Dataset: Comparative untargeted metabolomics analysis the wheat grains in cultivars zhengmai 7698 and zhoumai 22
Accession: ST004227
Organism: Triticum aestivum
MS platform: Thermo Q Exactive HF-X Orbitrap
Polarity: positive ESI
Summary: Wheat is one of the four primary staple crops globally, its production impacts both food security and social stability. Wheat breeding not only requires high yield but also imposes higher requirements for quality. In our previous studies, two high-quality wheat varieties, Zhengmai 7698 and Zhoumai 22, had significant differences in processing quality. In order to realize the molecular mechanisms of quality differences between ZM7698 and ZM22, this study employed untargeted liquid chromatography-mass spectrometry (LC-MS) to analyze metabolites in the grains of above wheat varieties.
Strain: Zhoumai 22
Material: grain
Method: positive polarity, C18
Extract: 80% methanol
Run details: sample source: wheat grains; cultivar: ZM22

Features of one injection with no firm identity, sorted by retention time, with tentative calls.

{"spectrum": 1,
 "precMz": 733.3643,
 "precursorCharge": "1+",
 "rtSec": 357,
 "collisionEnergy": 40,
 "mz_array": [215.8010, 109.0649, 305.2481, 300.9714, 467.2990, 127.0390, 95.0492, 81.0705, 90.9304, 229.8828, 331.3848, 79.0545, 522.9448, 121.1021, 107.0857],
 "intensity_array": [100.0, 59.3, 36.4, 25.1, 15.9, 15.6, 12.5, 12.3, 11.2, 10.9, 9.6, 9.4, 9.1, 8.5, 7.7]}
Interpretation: By mass alone: 121.1021 C9H13+, 109.0649 C7H9O+, 95.0492 C6H7O+, 81.0705 C6H9+, 79.0545 C6H7+.

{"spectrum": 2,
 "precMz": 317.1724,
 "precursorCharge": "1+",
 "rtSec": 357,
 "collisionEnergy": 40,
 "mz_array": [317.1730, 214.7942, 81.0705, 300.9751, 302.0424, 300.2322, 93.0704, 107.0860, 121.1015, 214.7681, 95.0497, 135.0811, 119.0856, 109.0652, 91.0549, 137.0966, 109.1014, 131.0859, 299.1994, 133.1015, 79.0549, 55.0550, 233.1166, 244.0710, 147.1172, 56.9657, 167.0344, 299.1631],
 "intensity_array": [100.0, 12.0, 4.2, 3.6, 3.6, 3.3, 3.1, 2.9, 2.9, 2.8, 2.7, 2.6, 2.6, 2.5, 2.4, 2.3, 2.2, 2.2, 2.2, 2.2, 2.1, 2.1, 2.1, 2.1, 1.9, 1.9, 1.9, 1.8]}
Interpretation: Losses from the precursor: H2O to 299.1631. Tentative composition C17H26NaO4+. This scan alone may not settle the call. Estimated probability 0.78.

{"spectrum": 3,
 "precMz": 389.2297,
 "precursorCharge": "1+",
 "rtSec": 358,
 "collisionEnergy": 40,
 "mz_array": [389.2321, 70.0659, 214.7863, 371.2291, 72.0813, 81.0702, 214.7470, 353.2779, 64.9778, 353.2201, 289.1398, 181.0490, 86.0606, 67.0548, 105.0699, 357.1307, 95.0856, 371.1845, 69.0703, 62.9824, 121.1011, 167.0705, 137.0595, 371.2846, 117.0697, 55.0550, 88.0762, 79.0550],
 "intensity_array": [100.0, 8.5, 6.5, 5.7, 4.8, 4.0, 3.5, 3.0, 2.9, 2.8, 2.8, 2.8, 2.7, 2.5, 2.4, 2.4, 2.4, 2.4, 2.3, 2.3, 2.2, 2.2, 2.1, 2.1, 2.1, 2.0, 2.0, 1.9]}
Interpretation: By mass alone: 86.0606 C4H8NO+, 81.0702 C6H9+, 72.0813 C4H10N+, 70.0659 C4H8N+, 67.0548 C5H7+. Commonly read as 70.0659 (proline immonium), though other structures fit. The spectrum may be mixed.

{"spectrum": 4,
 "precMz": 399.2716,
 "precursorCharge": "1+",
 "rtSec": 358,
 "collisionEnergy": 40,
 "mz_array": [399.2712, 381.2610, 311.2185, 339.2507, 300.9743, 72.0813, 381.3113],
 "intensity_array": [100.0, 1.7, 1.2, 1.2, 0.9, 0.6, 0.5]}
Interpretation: Losses from the precursor: H2O to 381.2610, C2H4O2 to 339.2507. Tentative composition C20H40NaO6+. This scan alone may not settle the call.

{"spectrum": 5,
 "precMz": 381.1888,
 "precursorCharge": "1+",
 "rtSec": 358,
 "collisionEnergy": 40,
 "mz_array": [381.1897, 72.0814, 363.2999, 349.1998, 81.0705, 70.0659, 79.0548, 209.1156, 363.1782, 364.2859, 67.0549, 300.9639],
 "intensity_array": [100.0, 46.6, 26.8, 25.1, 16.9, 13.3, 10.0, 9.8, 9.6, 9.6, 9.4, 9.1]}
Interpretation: By mass alone: 81.0705 C6H9+, 79.0548 C6H7+, 72.0814 C4H10N+, 70.0659 C4H8N+, 67.0549 C5H7+. Commonly read as 70.0659 (proline immonium), though other structures fit. The spectrum may be mixed.

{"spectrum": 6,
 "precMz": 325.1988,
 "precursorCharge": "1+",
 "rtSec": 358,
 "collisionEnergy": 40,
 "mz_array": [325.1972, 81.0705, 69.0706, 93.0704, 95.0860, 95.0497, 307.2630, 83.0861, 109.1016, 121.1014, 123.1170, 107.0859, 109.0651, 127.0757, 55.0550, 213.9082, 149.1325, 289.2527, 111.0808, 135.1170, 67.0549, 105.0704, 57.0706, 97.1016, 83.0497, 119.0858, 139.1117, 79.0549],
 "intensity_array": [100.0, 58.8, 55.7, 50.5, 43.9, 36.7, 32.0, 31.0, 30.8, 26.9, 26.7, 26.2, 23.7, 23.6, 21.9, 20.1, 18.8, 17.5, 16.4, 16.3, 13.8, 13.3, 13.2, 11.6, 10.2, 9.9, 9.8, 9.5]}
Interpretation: By mass alone: 95.0860 C7H11+, 95.0497 C6H7O+, 93.0704 C7H9+, 81.0705 C6H9+, 69.0706 C5H9+. The spectrum may be mixed.

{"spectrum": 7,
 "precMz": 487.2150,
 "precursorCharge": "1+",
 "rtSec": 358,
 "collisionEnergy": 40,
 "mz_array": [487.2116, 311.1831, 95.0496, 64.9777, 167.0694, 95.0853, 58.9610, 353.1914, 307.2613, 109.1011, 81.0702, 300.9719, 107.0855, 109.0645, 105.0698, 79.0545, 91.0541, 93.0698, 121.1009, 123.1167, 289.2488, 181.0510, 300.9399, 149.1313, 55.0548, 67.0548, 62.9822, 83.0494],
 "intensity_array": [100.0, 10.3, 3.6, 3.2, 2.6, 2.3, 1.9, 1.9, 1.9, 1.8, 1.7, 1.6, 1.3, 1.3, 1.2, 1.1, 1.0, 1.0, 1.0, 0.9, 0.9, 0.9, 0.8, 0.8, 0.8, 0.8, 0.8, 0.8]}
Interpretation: Losses from the precursor: C6H8O6 to 311.1831. By mass alone: 109.1011 C8H13+, 107.0855 C8H11+, 95.0853 C7H11+, 95.0496 C6H7O+, 81.0702 C6H9+.

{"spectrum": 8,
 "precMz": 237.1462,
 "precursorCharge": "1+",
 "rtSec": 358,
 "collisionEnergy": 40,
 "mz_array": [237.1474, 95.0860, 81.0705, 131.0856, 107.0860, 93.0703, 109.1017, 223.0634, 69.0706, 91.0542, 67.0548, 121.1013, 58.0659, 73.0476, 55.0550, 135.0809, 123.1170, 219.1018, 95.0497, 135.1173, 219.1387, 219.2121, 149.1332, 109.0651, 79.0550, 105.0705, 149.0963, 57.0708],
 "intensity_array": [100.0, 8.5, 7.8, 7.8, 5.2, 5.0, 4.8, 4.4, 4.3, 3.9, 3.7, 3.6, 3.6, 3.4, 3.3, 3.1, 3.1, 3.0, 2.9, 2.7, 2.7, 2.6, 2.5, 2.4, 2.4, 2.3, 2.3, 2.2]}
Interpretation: Peaks explained: 131.0856 C10H11+, 109.1017 C8H13+, 107.0860 C8H11+, 95.0860 C7H11+, 93.0703 C7H9+, 81.0705 C6H9+. C12H22NaO3+; most likely C12H22O3 as [M+Na]+. No structure assigned. Estimated probability 0.80. The spectrum may be mixed.

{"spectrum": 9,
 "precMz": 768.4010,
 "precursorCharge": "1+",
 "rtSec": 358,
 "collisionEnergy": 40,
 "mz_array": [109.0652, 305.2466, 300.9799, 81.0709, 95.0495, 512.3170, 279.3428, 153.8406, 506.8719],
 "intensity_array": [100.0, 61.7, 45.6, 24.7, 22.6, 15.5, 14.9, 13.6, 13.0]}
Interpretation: Tentative composition C35H62NO17+. Another ion of the same compound would help confirm this.

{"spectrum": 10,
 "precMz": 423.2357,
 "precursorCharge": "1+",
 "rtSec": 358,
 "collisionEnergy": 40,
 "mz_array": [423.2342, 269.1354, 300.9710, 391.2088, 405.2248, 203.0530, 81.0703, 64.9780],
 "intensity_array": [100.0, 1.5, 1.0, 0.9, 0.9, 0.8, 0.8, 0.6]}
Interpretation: C21H36NaO7+; most likely C21H36O7 as [M+Na]+. No structure assigned. Estimated probability 0.84.

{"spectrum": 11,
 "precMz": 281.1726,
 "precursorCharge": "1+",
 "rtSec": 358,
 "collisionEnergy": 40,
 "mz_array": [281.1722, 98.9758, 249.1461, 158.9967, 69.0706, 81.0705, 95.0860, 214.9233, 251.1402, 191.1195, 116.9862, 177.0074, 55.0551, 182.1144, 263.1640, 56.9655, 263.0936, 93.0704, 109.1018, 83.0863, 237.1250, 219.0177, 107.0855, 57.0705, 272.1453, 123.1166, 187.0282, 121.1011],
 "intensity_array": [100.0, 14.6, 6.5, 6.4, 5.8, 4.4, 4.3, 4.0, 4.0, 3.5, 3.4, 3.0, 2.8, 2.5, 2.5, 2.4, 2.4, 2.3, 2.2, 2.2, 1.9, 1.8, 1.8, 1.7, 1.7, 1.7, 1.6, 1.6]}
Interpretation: Losses from the precursor: H2O to 263.1640, CH4O to 249.1461. The ion is C14H26NaO4+. This scan alone may not settle the call.

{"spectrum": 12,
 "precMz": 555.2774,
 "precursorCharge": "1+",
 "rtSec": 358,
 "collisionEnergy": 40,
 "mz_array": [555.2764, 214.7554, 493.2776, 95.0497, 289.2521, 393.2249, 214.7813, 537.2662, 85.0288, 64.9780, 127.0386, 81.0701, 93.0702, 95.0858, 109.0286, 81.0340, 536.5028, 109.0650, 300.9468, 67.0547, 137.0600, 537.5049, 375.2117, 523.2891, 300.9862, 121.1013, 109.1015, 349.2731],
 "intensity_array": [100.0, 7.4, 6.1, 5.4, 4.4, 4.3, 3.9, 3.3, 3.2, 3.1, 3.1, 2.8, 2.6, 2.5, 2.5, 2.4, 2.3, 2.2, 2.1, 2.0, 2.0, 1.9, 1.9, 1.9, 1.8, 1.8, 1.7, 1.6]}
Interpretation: Losses from the precursor: C6H10O5 to 393.2249. By mass alone: 95.0858 C7H11+, 95.0497 C6H7O+, 93.0702 C7H9+, 85.0288 C4H5O2+, 81.0701 C6H9+.

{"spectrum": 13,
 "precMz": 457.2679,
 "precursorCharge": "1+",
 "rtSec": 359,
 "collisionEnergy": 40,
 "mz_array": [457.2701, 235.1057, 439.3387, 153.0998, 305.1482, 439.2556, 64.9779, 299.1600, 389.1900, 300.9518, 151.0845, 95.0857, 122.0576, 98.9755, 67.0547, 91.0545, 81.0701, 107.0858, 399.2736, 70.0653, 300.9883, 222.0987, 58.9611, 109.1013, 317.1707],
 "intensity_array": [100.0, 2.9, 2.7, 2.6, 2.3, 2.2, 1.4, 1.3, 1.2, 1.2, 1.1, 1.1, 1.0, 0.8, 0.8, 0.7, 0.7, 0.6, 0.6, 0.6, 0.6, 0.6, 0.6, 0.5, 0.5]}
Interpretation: By mass alone: 107.0858 C8H11+, 95.0857 C7H11+, 91.0545 C7H7+, 81.0701 C6H9+, 67.0547 C5H7+. Commonly read as 91.0545 (benzyl or tropylium), though other structures fit.

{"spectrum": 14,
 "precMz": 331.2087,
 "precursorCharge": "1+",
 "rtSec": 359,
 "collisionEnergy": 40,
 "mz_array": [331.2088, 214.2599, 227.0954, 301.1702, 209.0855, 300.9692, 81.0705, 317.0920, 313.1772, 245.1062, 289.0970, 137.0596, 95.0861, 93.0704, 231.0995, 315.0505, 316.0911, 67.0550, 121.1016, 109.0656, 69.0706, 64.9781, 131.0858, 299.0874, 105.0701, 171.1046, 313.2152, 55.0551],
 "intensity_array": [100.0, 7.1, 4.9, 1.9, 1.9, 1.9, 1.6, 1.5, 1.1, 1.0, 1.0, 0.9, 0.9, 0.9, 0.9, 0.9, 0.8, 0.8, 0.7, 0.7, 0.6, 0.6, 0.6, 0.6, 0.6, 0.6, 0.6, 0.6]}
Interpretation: By mass alone: 121.1016 C9H13+, 95.0861 C7H11+, 93.0704 C7H9+, 81.0705 C6H9+, 67.0550 C5H7+. The spectrum may be mixed.

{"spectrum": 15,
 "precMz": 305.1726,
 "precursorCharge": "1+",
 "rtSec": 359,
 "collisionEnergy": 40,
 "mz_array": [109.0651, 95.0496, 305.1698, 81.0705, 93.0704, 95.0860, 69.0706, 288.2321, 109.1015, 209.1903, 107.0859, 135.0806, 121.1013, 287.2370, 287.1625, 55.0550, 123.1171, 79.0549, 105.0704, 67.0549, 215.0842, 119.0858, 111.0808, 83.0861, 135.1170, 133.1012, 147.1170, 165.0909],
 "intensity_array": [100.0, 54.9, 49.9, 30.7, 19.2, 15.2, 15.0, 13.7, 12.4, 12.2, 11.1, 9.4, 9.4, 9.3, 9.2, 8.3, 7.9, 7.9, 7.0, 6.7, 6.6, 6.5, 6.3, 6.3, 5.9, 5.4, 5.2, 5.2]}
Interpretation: C16H26NaO4+; most likely C16H26O4 as [M+Na]+. No structure assigned. Estimated probability 0.77. The spectrum may be mixed.

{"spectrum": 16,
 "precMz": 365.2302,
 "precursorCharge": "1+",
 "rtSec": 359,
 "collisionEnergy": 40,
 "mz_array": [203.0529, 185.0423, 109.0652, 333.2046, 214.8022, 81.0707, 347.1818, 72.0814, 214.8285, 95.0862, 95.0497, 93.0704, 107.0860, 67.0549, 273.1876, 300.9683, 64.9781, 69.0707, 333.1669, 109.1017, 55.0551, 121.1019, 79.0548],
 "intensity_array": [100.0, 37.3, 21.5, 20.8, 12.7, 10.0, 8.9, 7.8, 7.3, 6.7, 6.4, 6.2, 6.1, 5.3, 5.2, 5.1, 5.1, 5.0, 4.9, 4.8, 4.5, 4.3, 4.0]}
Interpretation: Tentative composition C19H34NaO5+. May be an in-source fragment. The spectrum may be mixed.

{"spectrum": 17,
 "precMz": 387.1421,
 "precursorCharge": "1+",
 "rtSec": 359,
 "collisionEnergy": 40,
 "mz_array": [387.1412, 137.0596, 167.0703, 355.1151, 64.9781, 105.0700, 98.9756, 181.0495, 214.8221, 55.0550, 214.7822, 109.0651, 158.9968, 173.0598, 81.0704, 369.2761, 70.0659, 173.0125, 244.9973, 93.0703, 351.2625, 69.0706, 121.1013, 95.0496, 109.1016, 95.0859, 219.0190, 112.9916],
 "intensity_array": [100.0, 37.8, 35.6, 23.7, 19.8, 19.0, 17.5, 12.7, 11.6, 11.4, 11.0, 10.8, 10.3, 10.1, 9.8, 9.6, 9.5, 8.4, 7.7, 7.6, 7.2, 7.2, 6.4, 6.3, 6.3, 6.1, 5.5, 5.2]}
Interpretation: By mass alone: 109.0651 C7H9O+, 105.0700 C8H9+, 81.0704 C6H9+, 70.0659 C4H8N+, 55.0550 C4H7+. Commonly read as 70.0659 (proline immonium), though other structures fit. The spectrum may be mixed.

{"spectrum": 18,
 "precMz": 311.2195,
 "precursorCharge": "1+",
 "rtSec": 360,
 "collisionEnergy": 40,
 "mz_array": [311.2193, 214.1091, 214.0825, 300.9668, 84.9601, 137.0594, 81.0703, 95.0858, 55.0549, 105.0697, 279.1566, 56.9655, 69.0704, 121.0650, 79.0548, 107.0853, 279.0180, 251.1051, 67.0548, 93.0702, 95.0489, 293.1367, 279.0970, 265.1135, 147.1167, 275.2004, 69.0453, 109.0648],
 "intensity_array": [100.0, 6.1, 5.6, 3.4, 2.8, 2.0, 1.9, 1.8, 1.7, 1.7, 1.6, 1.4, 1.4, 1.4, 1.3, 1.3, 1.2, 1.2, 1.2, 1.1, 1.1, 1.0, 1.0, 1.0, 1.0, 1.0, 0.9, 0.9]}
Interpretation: By mass alone: 105.0697 C8H9+, 95.0858 C7H11+, 81.0703 C6H9+, 69.0704 C5H9+, 55.0549 C4H7+. The spectrum may be mixed.

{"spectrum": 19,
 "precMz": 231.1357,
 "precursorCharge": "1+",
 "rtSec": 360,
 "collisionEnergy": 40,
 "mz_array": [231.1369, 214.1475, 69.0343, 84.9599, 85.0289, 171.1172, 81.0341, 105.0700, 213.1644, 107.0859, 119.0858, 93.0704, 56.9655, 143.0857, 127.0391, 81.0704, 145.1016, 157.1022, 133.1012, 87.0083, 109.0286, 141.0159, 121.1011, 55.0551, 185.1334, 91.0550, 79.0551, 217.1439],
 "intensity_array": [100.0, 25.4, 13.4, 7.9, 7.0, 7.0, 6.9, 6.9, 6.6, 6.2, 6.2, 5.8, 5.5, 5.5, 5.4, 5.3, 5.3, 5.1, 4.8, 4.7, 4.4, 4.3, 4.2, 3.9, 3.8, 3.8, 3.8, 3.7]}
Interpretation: By mass alone: 107.0859 C8H11+, 105.0700 C8H9+, 85.0289 C4H5O2+, 81.0341 C5H5O+, 69.0343 C4H5O+.
